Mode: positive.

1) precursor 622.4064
184.073   100.0 (C5H15NO4P+)
86.097   34.8 (C5H12N+)
125.000   20.4 (C2H6O4P+)
622.407   10.4 (precursor)
60.081   7.6 (C3H10N+)
98.985   3.6
71.074   3.2
104.107   3.1
67.055   2.8
57.071   2.7
Assignment: Probably PC 23:1;O, C31H60NO9P, as [M+H]+. (p = 0.80). Retention 339 s.

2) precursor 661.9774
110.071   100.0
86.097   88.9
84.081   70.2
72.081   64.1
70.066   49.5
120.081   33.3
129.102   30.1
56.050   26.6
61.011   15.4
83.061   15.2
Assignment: Small ions: 120.081 C8H10N+, 86.097 C5H12N+, 84.081 C5H10N+, 83.061 C4H7N2+, 72.081 C4H10N+, 70.066 C4H8N+, 56.050 C3H6N+. Commonly read as 120.081 (phenylalanine immonium), 86.097 (leucine or isoleucine immonium), 84.081 (lysine or pipecolate immonium), though other structures fit. No formula scored well. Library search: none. Retention 357 s.

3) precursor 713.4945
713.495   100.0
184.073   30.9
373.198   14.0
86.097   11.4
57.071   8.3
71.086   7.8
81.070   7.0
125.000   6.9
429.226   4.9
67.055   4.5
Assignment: Small ions: 86.097 C5H12N+, 81.070 C6H9+, 71.086 C5H11+, 67.055 C5H7+, 57.071 C4H9+. No formula scored well. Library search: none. Retention 226 s.

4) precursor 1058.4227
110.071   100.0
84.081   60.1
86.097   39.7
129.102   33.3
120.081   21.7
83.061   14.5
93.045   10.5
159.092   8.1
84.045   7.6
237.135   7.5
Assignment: Small ions: 159.092 C10H11N2+, 120.081 C8H10N+, 93.045 C5H5N2+, 86.097 C5H12N+, 84.081 C5H10N+, 84.045 C4H6NO+, 83.061 C4H7N2+. Commonly read as 120.081 (phenylalanine immonium), 86.097 (leucine or isoleucine immonium), 84.081 (lysine or pipecolate immonium), though other structures fit. No formula scored well. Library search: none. Retention 168 s.

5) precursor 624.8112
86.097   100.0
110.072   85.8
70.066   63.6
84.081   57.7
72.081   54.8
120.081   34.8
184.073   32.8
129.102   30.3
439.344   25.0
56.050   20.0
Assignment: Small ions: 120.081 C8H10N+, 86.097 C5H12N+, 84.081 C5H10N+, 72.081 C4H10N+, 70.066 C4H8N+, 56.050 C3H6N+. Commonly read as 120.081 (phenylalanine immonium), 84.081 (lysine or pipecolate immonium), 70.066 (proline immonium), though other structures fit. No formula scored well. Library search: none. Retention 347 s.

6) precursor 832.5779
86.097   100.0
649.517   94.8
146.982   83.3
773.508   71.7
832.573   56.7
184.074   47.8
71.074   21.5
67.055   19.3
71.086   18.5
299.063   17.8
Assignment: Mass differences fit C3H9N to 773.508. Small ions: 86.097 C5H12N+, 71.086 C5H11+, 67.055 C5H7+. No formula scored well. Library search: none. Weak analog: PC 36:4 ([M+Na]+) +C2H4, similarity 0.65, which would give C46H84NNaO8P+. Retention 309 s.

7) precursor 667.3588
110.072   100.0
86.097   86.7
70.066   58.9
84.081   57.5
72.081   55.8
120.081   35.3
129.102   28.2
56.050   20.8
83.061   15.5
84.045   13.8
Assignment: Small ions: 120.081 C8H10N+, 86.097 C5H12N+, 84.081 C5H10N+, 84.045 C4H6NO+, 83.061 C4H7N2+, 72.081 C4H10N+, 70.066 C4H8N+, 56.050 C3H6N+. Commonly read as 120.081 (phenylalanine immonium), 84.081 (lysine or pipecolate immonium), 70.066 (proline immonium), though other structures fit. No formula scored well. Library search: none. Retention 345 s.

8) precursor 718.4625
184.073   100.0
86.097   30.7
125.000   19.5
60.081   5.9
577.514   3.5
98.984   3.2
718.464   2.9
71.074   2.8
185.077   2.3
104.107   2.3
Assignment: Small ions: 86.097 C5H12N+, 60.081 C3H10N+. No formula scored well. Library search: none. Retention 187 s.

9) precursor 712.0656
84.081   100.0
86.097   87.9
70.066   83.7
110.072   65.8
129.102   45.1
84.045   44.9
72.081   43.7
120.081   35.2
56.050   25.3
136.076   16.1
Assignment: Small ions: 120.081 C8H10N+, 86.097 C5H12N+, 84.081 C5H10N+, 84.045 C4H6NO+, 72.081 C4H10N+, 70.066 C4H8N+, 56.050 C3H6N+. Commonly read as 120.081 (phenylalanine immonium), 86.097 (leucine or isoleucine immonium), 84.081 (lysine or pipecolate immonium), though other structures fit. No formula scored well. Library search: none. Retention 356 s.

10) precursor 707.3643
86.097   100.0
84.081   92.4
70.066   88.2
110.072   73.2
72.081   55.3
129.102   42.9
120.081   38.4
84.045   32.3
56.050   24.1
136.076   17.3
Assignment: Small ions: 120.081 C8H10N+, 86.097 C5H12N+, 84.081 C5H10N+, 84.045 C4H6NO+, 72.081 C4H10N+, 70.066 C4H8N+, 56.050 C3H6N+. Commonly read as 120.081 (phenylalanine immonium), 84.081 (lysine or pipecolate immonium), 84.045 (glutamate or glutamine fragment), though other structures fit. No formula scored well. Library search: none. Retention 352 s.

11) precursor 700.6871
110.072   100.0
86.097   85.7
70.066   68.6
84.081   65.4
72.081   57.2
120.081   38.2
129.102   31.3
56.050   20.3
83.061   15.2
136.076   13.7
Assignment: Small ions: 120.081 C8H10N+, 86.097 C5H12N+, 84.081 C5H10N+, 83.061 C4H7N2+, 72.081 C4H10N+, 70.066 C4H8N+, 56.050 C3H6N+. Commonly read as 120.081 (phenylalanine immonium), 84.081 (lysine or pipecolate immonium), 70.066 (proline immonium), though other structures fit. No formula scored well. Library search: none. Retention 346 s.

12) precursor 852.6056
184.073   100.0 (C5H15NO4P+)
86.097   33.4 (C5H12N+)
125.000   21.6 (C2H6O4P+)
60.082   5.0 (C3H10N+)
71.074   4.4
98.985   3.7
104.107   2.9
67.055   2.2
Assignment: Probably PC 40:5;O, C48H86NO9P, as [M+H]+. (p = 0.73). Retention 229 s.

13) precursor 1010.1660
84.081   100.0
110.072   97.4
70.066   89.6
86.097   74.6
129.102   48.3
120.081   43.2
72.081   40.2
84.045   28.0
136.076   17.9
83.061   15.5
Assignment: Small ions: 120.081 C8H10N+, 86.097 C5H12N+, 84.081 C5H10N+, 84.045 C4H6NO+, 83.061 C4H7N2+, 72.081 C4H10N+, 70.066 C4H8N+. Commonly read as 120.081 (phenylalanine immonium), 84.081 (lysine or pipecolate immonium), 84.045 (glutamate or glutamine fragment), though other structures fit. No formula scored well. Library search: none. Retention 353 s.

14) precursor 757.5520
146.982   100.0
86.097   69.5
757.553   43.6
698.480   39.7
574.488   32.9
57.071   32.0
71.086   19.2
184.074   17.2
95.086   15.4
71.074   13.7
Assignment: Mass differences fit C3H9N to 698.480. Small ions: 95.086 C7H11+, 86.097 C5H12N+, 71.086 C5H11+, 57.071 C4H9+. No formula scored well. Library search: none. Retention 327 s.

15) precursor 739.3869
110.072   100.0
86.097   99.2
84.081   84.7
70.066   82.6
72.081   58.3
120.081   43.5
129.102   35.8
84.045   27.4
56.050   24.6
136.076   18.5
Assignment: Small ions: 120.081 C8H10N+, 86.097 C5H12N+, 84.081 C5H10N+, 84.045 C4H6NO+, 72.081 C4H10N+, 70.066 C4H8N+, 56.050 C3H6N+. Commonly read as 120.081 (phenylalanine immonium), 84.081 (lysine or pipecolate immonium), 84.045 (glutamate or glutamine fragment), though other structures fit. No formula scored well. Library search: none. Retention 347 s.

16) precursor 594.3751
184.073   100.0 (C5H15NO4P+)
86.097   36.0 (C5H12N+)
125.000   19.7 (C2H6O4P+)
594.376   11.7 (precursor)
60.081   6.8 (C3H10N+)
104.107   3.1
71.073   3.0
98.985   2.6
Assignment: Probably PC 21:1;O, C29H57NO9P, as [M]+. (p = 0.85). Retention 336 s.

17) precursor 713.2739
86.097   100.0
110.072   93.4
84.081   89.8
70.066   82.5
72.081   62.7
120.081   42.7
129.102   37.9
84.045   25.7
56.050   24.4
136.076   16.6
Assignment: Small ions: 120.081 C8H10N+, 86.097 C5H12N+, 84.081 C5H10N+, 84.045 C4H6NO+, 72.081 C4H10N+, 70.066 C4H8N+, 56.050 C3H6N+. Commonly read as 120.081 (phenylalanine immonium), 84.081 (lysine or pipecolate immonium), 84.045 (glutamate or glutamine fragment), though other structures fit. No formula scored well. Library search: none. Retention 348 s.

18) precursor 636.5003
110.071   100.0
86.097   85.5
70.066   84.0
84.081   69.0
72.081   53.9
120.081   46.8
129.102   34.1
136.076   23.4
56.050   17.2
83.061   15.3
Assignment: Small ions: 120.081 C8H10N+, 86.097 C5H12N+, 84.081 C5H10N+, 83.061 C4H7N2+, 72.081 C4H10N+, 70.066 C4H8N+, 56.050 C3H6N+. Commonly read as 120.081 (phenylalanine immonium), 86.097 (leucine or isoleucine immonium), 84.081 (lysine or pipecolate immonium), though other structures fit. No formula scored well. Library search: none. Retention 358 s.

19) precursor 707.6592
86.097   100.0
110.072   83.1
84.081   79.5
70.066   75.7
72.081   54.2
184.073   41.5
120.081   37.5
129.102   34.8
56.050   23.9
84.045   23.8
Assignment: Small ions: 120.081 C8H10N+, 86.097 C5H12N+, 84.081 C5H10N+, 84.045 C4H6NO+, 72.081 C4H10N+, 70.066 C4H8N+, 56.050 C3H6N+. Commonly read as 120.081 (phenylalanine immonium), 84.081 (lysine or pipecolate immonium), 84.045 (glutamate or glutamine fragment), though other structures fit. No formula scored well. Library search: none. Retention 348 s.

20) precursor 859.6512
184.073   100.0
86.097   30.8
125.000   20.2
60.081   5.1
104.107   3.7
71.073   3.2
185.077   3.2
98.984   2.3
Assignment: Small ions: 86.097 C5H12N+, 60.081 C3H10N+. No formula scored well. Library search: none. Retention 256 s.

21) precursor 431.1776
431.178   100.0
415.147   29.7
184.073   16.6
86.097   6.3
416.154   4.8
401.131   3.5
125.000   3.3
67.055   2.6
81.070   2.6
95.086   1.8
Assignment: Small ions: 95.086 C7H11+, 86.097 C5H12N+, 81.070 C6H9+, 67.055 C5H7+. Tentative formulas, best first: C20H28N2NaO7+, score 0.12. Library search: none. Retention 208 s.

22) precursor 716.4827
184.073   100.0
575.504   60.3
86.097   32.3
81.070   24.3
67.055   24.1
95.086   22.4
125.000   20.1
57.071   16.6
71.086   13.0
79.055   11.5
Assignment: Small ions: 95.086 C7H11+, 86.097 C5H12N+, 81.070 C6H9+, 79.055 C6H7+, 71.086 C5H11+, 67.055 C5H7+, 57.071 C4H9+. Tentative formulas, best first: C38H71NO9P+, score 0.30. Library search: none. Retention 203 s.

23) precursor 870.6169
184.073   100.0 (C5H15NO4P+)
86.097   31.9 (C5H12N+)
125.000   21.4 (C2H6O4P+)
71.073   3.8
98.984   3.8
870.621   3.6 (precursor)
104.107   3.5
Assignment: Probably PC 40:4;O2, C48H88NO10P, as [M+H]+. (p = 0.88). Retention 217 s.

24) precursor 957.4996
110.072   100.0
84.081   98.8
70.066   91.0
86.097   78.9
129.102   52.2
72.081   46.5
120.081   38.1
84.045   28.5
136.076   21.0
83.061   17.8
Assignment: Small ions: 120.081 C8H10N+, 86.097 C5H12N+, 84.081 C5H10N+, 84.045 C4H6NO+, 83.061 C4H7N2+, 72.081 C4H10N+, 70.066 C4H8N+. Commonly read as 120.081 (phenylalanine immonium), 86.097 (leucine or isoleucine immonium), 84.081 (lysine or pipecolate immonium), though other structures fit. No formula scored well. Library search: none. Retention 356 s.

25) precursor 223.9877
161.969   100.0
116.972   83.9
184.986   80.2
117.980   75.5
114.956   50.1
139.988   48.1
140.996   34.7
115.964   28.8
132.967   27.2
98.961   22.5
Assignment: Reads as inorganic or metal-containing ion. (p = 0.80). Retention 268 s.

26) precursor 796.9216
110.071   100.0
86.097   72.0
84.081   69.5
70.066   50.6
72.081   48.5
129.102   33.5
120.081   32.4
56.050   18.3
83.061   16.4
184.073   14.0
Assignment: Small ions: 120.081 C8H10N+, 86.097 C5H12N+, 84.081 C5H10N+, 83.061 C4H7N2+, 72.081 C4H10N+, 70.066 C4H8N+, 56.050 C3H6N+. Commonly read as 120.081 (phenylalanine immonium), 84.081 (lysine or pipecolate immonium), 70.066 (proline immonium), though other structures fit. No formula scored well. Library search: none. Retention 346 s.

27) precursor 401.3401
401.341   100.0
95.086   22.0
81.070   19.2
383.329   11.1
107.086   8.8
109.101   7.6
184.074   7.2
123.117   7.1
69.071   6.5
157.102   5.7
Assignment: Small ions: 157.102 C12H13+, 123.117 C9H15+, 109.101 C8H13+, 107.086 C8H11+, 95.086 C7H11+, 81.070 C6H9+, 69.071 C5H9+. No formula scored well. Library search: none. Retention 308 s.

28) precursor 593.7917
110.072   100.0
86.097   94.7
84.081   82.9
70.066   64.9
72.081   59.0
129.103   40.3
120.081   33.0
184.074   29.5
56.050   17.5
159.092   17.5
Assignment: Small ions: 159.092 C10H11N2+, 120.081 C8H10N+, 86.097 C5H12N+, 84.081 C5H10N+, 72.081 C4H10N+, 70.066 C4H8N+, 56.050 C3H6N+. Commonly read as 159.092 (tryptophan immonium), 120.081 (phenylalanine immonium), 84.081 (lysine or pipecolate immonium), though other structures fit. No formula scored well. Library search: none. Retention 349 s.

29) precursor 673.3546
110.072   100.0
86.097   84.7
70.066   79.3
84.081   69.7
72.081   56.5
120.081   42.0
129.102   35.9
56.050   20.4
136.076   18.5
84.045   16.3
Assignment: Small ions: 120.081 C8H10N+, 86.097 C5H12N+, 84.081 C5H10N+, 84.045 C4H6NO+, 72.081 C4H10N+, 70.066 C4H8N+, 56.050 C3H6N+. Commonly read as 120.081 (phenylalanine immonium), 84.081 (lysine or pipecolate immonium), 84.045 (glutamate or glutamine fragment), though other structures fit. No formula scored well. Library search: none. Retention 347 s.

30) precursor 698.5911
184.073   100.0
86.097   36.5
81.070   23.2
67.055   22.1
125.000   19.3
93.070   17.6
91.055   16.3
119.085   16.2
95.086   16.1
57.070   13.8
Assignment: Small ions: 119.085 C9H11+, 95.086 C7H11+, 93.070 C7H9+, 91.055 C7H7+, 86.097 C5H12N+, 81.070 C6H9+, 67.055 C5H7+, 57.070 C4H9+. Commonly read as 91.055 (benzyl or tropylium), though other structures fit. No formula scored well. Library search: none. Retention 231 s.

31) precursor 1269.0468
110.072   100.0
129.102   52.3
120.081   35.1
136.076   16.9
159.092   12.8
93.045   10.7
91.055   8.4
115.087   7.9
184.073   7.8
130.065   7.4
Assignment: Small ions: 159.092 C10H11N2+, 130.065 C9H8N+, 120.081 C8H10N+, 115.087 C5H11N2O+, 93.045 C5H5N2+, 91.055 C7H7+. Commonly read as 120.081 (phenylalanine immonium), though other structures fit. No formula scored well. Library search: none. Retention 350 s.

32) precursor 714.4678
184.073   100.0
86.097   33.5 (C5H12N+)
125.000   22.3
573.461   20.6
81.070   13.5 (C6H9+)
333.205   12.6
71.086   12.2 (C5H11+)
57.071   11.8 (C4H9+)
67.055   11.8 (C5H7+)
79.055   11.5 (C6H7+)
Assignment: Best ion formula, uncertain: C36H70NNaO9P+. This ion alone may not settle the call. (p = 0.53). Retention 204 s.

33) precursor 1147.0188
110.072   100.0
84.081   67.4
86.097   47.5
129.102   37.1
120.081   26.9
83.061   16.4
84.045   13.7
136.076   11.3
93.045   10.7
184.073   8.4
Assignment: Small ions: 120.081 C8H10N+, 93.045 C5H5N2+, 86.097 C5H12N+, 84.081 C5H10N+, 84.045 C4H6NO+, 83.061 C4H7N2+. Commonly read as 120.081 (phenylalanine immonium), 84.081 (lysine or pipecolate immonium), though other structures fit. No formula scored well. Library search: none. Retention 347 s.

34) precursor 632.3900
491.372   100.0 (C30H51O5+)
184.073   70.3 (C5H15NO4P+)
95.086   20.9 (C7H11+)
86.097   19.9 (C5H12N+)
105.070   19.1 (C8H9+)
57.071   18.9 (C4H9+)
79.055   18.5 (C6H7+)
67.055   17.5 (C5H7+)
81.070   16.6 (C6H9+)
71.086   15.4 (C5H11+)
Assignment: Best ion formula, uncertain: C32H59NO9P+. Likely class: Glycerophospholipids. (p = 0.76). Retention 189 s.

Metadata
Source: Golden Syrian hamster
Mass spectrometer: Q Exactive Plus
Sample metadata: material: spleen; health: infected with Leishmania donovani; treatment: no antibiotics; method: C8 column, positive mode, Q Exactive Plus
Title: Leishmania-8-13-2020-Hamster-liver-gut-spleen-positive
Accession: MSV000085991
